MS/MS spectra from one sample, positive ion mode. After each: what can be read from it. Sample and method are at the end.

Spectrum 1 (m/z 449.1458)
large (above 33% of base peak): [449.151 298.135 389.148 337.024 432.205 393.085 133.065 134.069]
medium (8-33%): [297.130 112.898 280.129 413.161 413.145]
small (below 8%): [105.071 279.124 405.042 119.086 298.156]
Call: Formula candidates: C21H26N2O7P+, score 0.08. Neutral losses: C4H8 to 393.085. Fragments with one fitting formula: 119.086 C9H11+, 105.071 C8H9+. tR 33 s.

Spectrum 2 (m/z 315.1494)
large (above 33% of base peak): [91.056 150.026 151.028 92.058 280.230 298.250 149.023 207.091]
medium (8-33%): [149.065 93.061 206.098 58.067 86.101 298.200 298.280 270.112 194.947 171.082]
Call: Unassigned. tR 64 s.

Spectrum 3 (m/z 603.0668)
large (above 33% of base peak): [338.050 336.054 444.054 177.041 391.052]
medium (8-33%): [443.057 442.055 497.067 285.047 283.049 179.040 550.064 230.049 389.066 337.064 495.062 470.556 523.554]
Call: Reads as inorganic or metal-containing ion. A better scan would help confirm this. Estimated probability 0.78. tR 21 s.

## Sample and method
Organism: Rattus norvegicus
Sample: genotype: high capacity runner; material: plasma; treatment: caloric restriction 40%; time: 52 weeks of diet; method: reversed phase LC-QTOF; feeding state: Fed
Data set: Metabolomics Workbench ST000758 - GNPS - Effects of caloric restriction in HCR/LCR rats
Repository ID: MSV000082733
